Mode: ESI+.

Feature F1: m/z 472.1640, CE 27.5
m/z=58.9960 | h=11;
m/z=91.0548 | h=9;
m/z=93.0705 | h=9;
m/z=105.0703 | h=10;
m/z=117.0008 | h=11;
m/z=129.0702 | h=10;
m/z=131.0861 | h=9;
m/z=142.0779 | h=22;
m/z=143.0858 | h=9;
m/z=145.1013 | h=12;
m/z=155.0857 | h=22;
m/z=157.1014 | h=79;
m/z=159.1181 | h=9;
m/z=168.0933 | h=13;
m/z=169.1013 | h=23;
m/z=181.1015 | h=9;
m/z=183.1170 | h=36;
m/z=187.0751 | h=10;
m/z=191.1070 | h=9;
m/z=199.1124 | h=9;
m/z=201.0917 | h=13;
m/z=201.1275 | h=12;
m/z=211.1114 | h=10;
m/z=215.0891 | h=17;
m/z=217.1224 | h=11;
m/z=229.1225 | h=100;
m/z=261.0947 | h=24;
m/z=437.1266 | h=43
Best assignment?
Low-mass fragments fit 169.1013 C13H13+, 157.1014 C12H13+, 155.0857 C12H11+, 145.1013 C11H13+, 143.0858 C11H11+, 131.0861 C10H11+, 129.0702 C10H9+, 105.0703 C8H9+, 93.0705 C7H9+, 91.0548 C7H7+. Ranked ion formulas (unconfirmed): C21H30NO9S+, score 0.47.

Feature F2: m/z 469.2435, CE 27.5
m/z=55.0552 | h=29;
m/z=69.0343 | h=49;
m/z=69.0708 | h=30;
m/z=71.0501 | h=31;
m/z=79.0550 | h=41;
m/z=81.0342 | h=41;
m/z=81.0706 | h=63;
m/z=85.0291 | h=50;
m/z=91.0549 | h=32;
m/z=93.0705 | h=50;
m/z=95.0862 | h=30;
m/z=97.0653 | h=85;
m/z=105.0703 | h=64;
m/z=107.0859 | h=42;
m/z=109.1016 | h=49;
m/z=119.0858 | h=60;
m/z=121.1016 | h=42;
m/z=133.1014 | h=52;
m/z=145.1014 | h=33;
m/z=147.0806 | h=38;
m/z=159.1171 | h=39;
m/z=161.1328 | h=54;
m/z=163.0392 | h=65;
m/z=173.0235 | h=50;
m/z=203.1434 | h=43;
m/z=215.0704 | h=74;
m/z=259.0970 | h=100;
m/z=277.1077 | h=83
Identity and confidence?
Ranked ion formulas (unconfirmed): C24H37O9+, score 0.79. Top candidate: [M+H]+ of C24H36O9. If C24H37O9+: assigned ions: 277.1077 C15H17O5+, 215.0704 C13H11O3+, 203.1434 C14H19O+, 163.0392 C9H7O3+, 161.1328 C12H17+, 159.1171 C12H15+, 147.0806 C10H11O+, 145.1014 C11H13+, 133.1014 C10H13+, 121.1016 C9H13+, 119.0858 C9H11+, 109.1016 C8H13+, 107.0859 C8H11+, 105.0703 C8H9+, 97.0653 C6H9O+, 95.0862 C7H11+, 93.0705 C7H9+, 91.0549 C7H7+, 85.0291 C4H5O2+, 81.0706 C6H9+, 81.0342 C5H5O+, 79.0550 C6H7+, 71.0501 C4H7O+, 69.0708 C5H9+, 69.0343 C4H5O+, 55.0552 C4H7+.

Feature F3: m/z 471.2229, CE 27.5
m/z=55.0550 | h=5 | label=C4H7+;
m/z=57.0343 | h=5 | label=C3H5O+;
m/z=69.0343 | h=31 | label=C4H5O+;
m/z=81.0342 | h=10 | label=C5H5O+;
m/z=81.0706 | h=5 | label=C6H9+;
m/z=85.0291 | h=39 | label=C4H5O2+;
m/z=85.0654 | h=6 | label=C5H9O+;
m/z=95.0860 | h=8 | label=C7H11+;
m/z=97.0290 | h=14 | label=C5H5O2+;
m/z=105.0705 | h=7 | label=C8H9+;
m/z=107.0858 | h=7 | label=C8H11+;
m/z=109.0288 | h=9 | label=C6H5O2+;
m/z=121.0653 | h=9 | label=C8H9O+;
m/z=123.0808 | h=5 | label=C8H11O+;
m/z=125.0963 | h=13 | label=C8H13O+;
m/z=127.0392 | h=11 | label=C6H7O3+;
m/z=137.0598 | h=14 | label=C8H9O2+;
m/z=151.0755 | h=60 | label=C9H11O2+;
m/z=163.0754 | h=7 | label=C10H11O2+;
m/z=175.0755 | h=20 | label=C11H11O2+;
m/z=177.0547 | h=20 | label=C10H9O3+;
m/z=177.0909 | h=9 | label=C11H13O2+;
m/z=189.0912 | h=8 | label=C12H13O2+;
m/z=191.1068 | h=100 | label=C12H15O2+;
m/z=223.0602 | h=71 | label=C11H11O5+;
m/z=231.1380 | h=21 | label=C15H19O2+;
m/z=249.1489 | h=5 | label=C15H21O3+;
m/z=385.1114 | h=5
What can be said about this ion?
Best ion formula, uncertain: C23H35O10+. Estimated probability 0.62.

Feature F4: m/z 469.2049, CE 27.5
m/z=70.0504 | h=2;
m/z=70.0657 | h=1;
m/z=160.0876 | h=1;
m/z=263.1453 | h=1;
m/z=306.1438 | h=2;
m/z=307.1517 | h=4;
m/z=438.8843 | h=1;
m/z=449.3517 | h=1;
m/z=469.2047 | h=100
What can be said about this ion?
Precursor loses C6H10O5 to 307.1517. Low-mass fragments fit 160.0876 C9H10N3+, 70.0657 C4H8N+. Often a marker: 70.0657 (proline immonium); isomers are possible.

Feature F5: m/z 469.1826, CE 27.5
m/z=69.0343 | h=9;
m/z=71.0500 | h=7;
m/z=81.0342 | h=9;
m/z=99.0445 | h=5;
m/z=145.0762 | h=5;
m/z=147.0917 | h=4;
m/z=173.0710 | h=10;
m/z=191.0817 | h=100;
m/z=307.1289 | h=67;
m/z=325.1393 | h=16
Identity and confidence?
Low-mass fragments fit 173.0710 C10H9N2O+, 99.0445 C5H7O2+, 81.0342 C5H5O+. Ranked ion formulas (unconfirmed): C22H33N2O5S2+, score 0.12; C21H29N2O10+, score 0.08.

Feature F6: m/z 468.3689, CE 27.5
m/z=62.0610 | h=100 | label=C2H8NO+;
m/z=67.0551 | h=5 | label=C5H7+;
m/z=69.0708 | h=5 | label=C5H9+;
m/z=81.0707 | h=5 | label=C6H9+;
m/z=389.3053 | h=30 | label=C25H41O3+ (loss of C2H9NO2);
m/z=407.3167 | h=6 | label=C25H43O4+ (loss of C2H7NO)
What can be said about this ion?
Best ion formula, uncertain: C27H50NO5+. Estimated probability 0.83.

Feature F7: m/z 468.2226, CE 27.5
m/z=55.0552 | h=69 | label=C4H7+;
m/z=69.0344 | h=12 | label=C4H5O+;
m/z=70.0659 | h=11 | label=C4H8N+;
m/z=81.0705 | h=7 | label=C6H9+;
m/z=83.0499 | h=100 | label=C5H7O+;
m/z=91.0549 | h=18 | label=C7H7+;
m/z=93.0704 | h=8 | label=C7H9+;
m/z=95.0496 | h=9 | label=C6H7O+;
m/z=98.0608 | h=12 | label=C5H8NO+;
m/z=105.0703 | h=14 | label=C8H9+;
m/z=108.0811 | h=9 | label=C7H10N+;
m/z=116.0708 | h=7 | label=C5H10NO2+;
m/z=117.0701 | h=8 | label=C9H9+;
m/z=121.0652 | h=7 | label=C8H9O+;
m/z=129.0701 | h=8 | label=C10H9+;
m/z=165.0550 | h=24 | label=C9H9O3+;
m/z=201.0921 | h=10 | label=C13H13O2+;
m/z=203.1067 | h=26 | label=C13H15O2+;
m/z=215.1070 | h=8 | label=C14H15O2+;
m/z=243.1014 | h=13 | label=C15H15O3+;
m/z=261.1121 | h=18 | label=C15H17O4+;
m/z=272.1042 | h=7;
m/z=304.1546 | h=8 | label=C17H22NO4+;
m/z=322.1651 | h=10 | label=C17H24NO5+;
m/z=350.1599 | h=41 | label=C18H24NO6+;
m/z=368.1712 | h=21 | label=C18H26NO7+;
m/z=450.2110 | h=7;
m/z=468.2238 | h=13 | label=C23H34NO9+ precursor
Which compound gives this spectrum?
Best ion formula, uncertain: C23H34NO9+. Estimated probability 0.68.

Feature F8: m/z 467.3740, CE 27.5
m/z=55.0551 | h=13 | label=C4H7+;
m/z=57.0708 | h=36 | label=C4H9+;
m/z=59.0500 | h=4 | label=C3H7O+;
m/z=67.0551 | h=100 | label=C5H7+;
m/z=69.0707 | h=11 | label=C5H9+;
m/z=71.0864 | h=25 | label=C5H11+;
m/z=81.0707 | h=26 | label=C6H9+;
m/z=83.0863 | h=17 | label=C6H11+;
m/z=85.1020 | h=13 | label=C6H13+;
m/z=91.0550 | h=7 | label=C7H7+;
m/z=93.0705 | h=4 | label=C7H9+;
m/z=95.0862 | h=25 | label=C7H11+;
m/z=97.1018 | h=6 | label=C7H13+;
m/z=109.1017 | h=74 | label=C8H13+;
m/z=119.0858 | h=5 | label=C9H11+;
m/z=155.1068 | h=5 | label=C9H15O2+;
m/z=173.1177 | h=22 | label=C9H17O3+;
m/z=239.2368 | h=8 | label=C16H31O+;
m/z=467.3734 | h=72 | label=C28H51O5+ precursor
Annotation?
Best ion formula, uncertain: C28H51O5+. Estimated probability 0.81.

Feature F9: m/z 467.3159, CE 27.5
m/z=55.0552 | h=26 | label=C4H7+;
m/z=57.0708 | h=36 | label=C4H9+;
m/z=67.0551 | h=100 | label=C5H7+;
m/z=71.0499 | h=34 | label=C4H7O+;
m/z=71.0864 | h=23 | label=C5H11+;
m/z=79.0550 | h=22 | label=C6H7+;
m/z=81.0706 | h=70 | label=C6H9+;
m/z=91.0548 | h=25 | label=C7H7+;
m/z=93.0704 | h=58 | label=C7H9+;
m/z=95.0861 | h=53 | label=C7H11+;
m/z=105.0704 | h=62 | label=C8H9+;
m/z=107.0861 | h=44 | label=C8H11+;
m/z=109.1016 | h=84 | label=C8H13+;
m/z=119.0857 | h=30 | label=C9H11+;
m/z=121.1015 | h=24 | label=C9H13+;
m/z=125.0963 | h=22 | label=C8H13O+;
m/z=127.1119 | h=90 | label=C8H15O+;
m/z=131.0858 | h=21 | label=C10H11+;
m/z=133.1013 | h=26 | label=C10H13+;
m/z=145.1013 | h=22 | label=C11H13+;
m/z=147.1168 | h=19 | label=C11H15+;
m/z=149.1326 | h=35 | label=C11H17+;
m/z=157.1015 | h=33 | label=C12H13+;
m/z=159.1171 | h=39 | label=C12H15+;
m/z=199.1485 | h=34 | label=C15H19+;
m/z=263.1636 | h=19;
m/z=409.2737 | h=22 | label=C27H37O3+ (loss of C3H6O);
m/z=449.3073 | h=29 | label=C30H41O3+ (loss of H2O)
What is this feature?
Best ion formula, uncertain: C30H43O4+. This spectrum alone may not be enough to confirm it. Estimated probability 0.78.

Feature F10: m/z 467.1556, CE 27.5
m/z=55.0551 | h=7 | label=C4H7+;
m/z=69.0344 | h=6 | label=C4H5O+;
m/z=83.0499 | h=6 | label=C5H7O+;
m/z=85.0292 | h=6 | label=C4H5O2+;
m/z=91.0548 | h=7 | label=C7H7+;
m/z=105.0703 | h=4 | label=C8H9+;
m/z=117.0703 | h=10 | label=C9H9+;
m/z=127.0393 | h=4 | label=C6H7O3+;
m/z=145.1013 | h=12 | label=C11H13+;
m/z=155.0858 | h=4 | label=C12H11+;
m/z=159.1171 | h=5 | label=C12H15+;
m/z=201.0912 | h=100 | label=C13H13O2+;
m/z=201.1639 | h=8 | label=C15H21+
What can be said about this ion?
Best ion formula, uncertain: C22H27O11+. Estimated probability 0.74.

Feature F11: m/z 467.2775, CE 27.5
m/z=55.0552 | h=6 | label=C4H7+;
m/z=57.0345 | h=12 | label=C3H5O+;
m/z=57.0708 | h=38 | label=C4H9+;
m/z=67.0551 | h=12 | label=C5H7+;
m/z=69.0707 | h=8 | label=C5H9+;
m/z=71.0864 | h=20 | label=C5H11+;
m/z=81.0706 | h=13 | label=C6H9+;
m/z=83.0863 | h=7 | label=C6H11+;
m/z=85.1019 | h=12 | label=C6H13+;
m/z=95.0862 | h=17 | label=C7H11+;
m/z=98.9848 | h=44 | label=H4O4P+;
m/z=109.1017 | h=10 | label=C8H13+;
m/z=137.0000 | h=4 | label=C3H6O4P+;
m/z=155.0106 | h=52 | label=C3H8O5P+;
m/z=239.2369 | h=6 | label=C16H31O+;
m/z=313.2739 | h=100 | label=C19H37O3+;
m/z=449.2660 | h=12
Identity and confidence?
Best ion formula, uncertain: C22H44O8P+. Likely class: Glycerophospholipids. Estimated probability 0.68.

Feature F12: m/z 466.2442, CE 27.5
m/z=55.0552 | h=23 | label=C4H7+;
m/z=69.0343 | h=9 | label=C4H5O+;
m/z=70.0660 | h=48 | label=C4H8N+;
m/z=83.0499 | h=38 | label=C5H7O+;
m/z=86.0608 | h=9 | label=C4H8NO+;
m/z=87.0447 | h=27 | label=C4H7O2+;
m/z=91.0547 | h=5 | label=C7H7+;
m/z=93.0705 | h=5 | label=C7H9+;
m/z=95.0496 | h=4 | label=C6H7O+;
m/z=98.0606 | h=100 | label=C5H8NO+;
m/z=105.0704 | h=5 | label=C8H9+;
m/z=116.0710 | h=72 | label=C5H10NO2+;
m/z=119.0861 | h=4 | label=C9H11+;
m/z=131.0857 | h=4 | label=C10H11+;
m/z=261.1116 | h=10;
m/z=348.1817 | h=5 | label=C19H26NO5+;
m/z=366.1916 | h=11 | label=C19H28NO6+;
m/z=466.2447 | h=98 | label=C24H36NO8+ precursor
What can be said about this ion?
Best ion formula, uncertain: C24H36NO8+. Estimated probability 0.84.

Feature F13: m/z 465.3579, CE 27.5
m/z=55.0552 | h=41 | label=C4H7+;
m/z=57.0708 | h=16 | label=C4H9+;
m/z=59.0502 | h=5 | label=C3H7O+;
m/z=67.0551 | h=100 | label=C5H7+;
m/z=69.0707 | h=39 | label=C5H9+;
m/z=71.0864 | h=8 | label=C5H11+;
m/z=81.0707 | h=16 | label=C6H9+;
m/z=83.0863 | h=38 | label=C6H11+;
m/z=85.1019 | h=5 | label=C6H13+;
m/z=91.0550 | h=8 | label=C7H7+;
m/z=95.0861 | h=6 | label=C7H11+;
m/z=97.1018 | h=25 | label=C7H13+;
m/z=109.1017 | h=81 | label=C8H13+;
m/z=111.1174 | h=10 | label=C8H15+;
m/z=119.0861 | h=5 | label=C9H11+;
m/z=155.1068 | h=9 | label=C9H15O2+;
m/z=173.1176 | h=34 | label=C9H17O3+;
m/z=465.3581 | h=84 | label=C28H49O5+ precursor
What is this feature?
Best ion formula, uncertain: C28H49O5+. Estimated probability 0.81.

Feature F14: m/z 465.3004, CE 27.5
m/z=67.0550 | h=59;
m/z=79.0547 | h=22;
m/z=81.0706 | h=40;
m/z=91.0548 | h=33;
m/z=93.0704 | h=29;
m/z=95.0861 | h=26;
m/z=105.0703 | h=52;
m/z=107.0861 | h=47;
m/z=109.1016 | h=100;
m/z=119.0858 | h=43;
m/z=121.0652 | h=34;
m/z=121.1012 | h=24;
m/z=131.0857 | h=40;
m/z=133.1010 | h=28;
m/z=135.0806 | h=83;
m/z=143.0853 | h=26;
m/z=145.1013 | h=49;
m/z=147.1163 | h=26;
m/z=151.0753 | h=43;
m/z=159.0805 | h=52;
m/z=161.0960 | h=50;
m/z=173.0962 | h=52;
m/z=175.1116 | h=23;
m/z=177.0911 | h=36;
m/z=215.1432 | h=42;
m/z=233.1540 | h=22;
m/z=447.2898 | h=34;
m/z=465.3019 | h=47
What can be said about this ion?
Precursor loses H2O to 447.2898. Low-mass fragments fit 173.0962 C12H13O+, 159.0805 C11H11O+, 145.1013 C11H13+, 135.0806 C9H11O+, 131.0857 C10H11+, 121.1012 C9H13+, 121.0652 C8H9O+, 119.0858 C9H11+, 109.1016 C8H13+, 107.0861 C8H11+, 105.0703 C8H9+, 95.0861 C7H11+, 93.0704 C7H9+, 91.0548 C7H7+, 81.0706 C6H9+, 79.0547 C6H7+. Often a marker: 91.0548 (benzyl or tropylium); isomers are possible.

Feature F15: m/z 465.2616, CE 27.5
m/z=55.0188 | h=11 | label=C3H3O+;
m/z=55.0551 | h=19 | label=C4H7+;
m/z=57.0344 | h=8 | label=C3H5O+;
m/z=57.0708 | h=8 | label=C4H9+;
m/z=67.0552 | h=7 | label=C5H7+;
m/z=69.0707 | h=21 | label=C5H9+;
m/z=71.0864 | h=5 | label=C5H11+;
m/z=73.0292 | h=8 | label=C3H5O2+;
m/z=79.0549 | h=4 | label=C6H7+;
m/z=81.0706 | h=8 | label=C6H9+;
m/z=83.0862 | h=20 | label=C6H11+;
m/z=93.0704 | h=5 | label=C7H9+;
m/z=95.0859 | h=7 | label=C7H11+;
m/z=97.1017 | h=11 | label=C7H13+;
m/z=98.9847 | h=49 | label=H4O4P+;
m/z=121.1011 | h=5 | label=C9H13+;
m/z=155.0104 | h=41 | label=C3H8O5P+;
m/z=237.2214 | h=10 | label=C16H29O+;
m/z=311.2581 | h=100 | label=C19H35O3+;
m/z=447.2512 | h=12 | label=C22H40O7P+ (loss of H2O)
Identity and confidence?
Tentatively the lipid LPG 16:1 (C22H43O9P, [M+H-H2O]+). Estimated probability 0.59.

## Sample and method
Organism listed for the study: Helianthus annuus
Instrument: Q Exactive
Dataset: Reference metabolome of Helianthus annuus, several tissues, redundant spectra removed
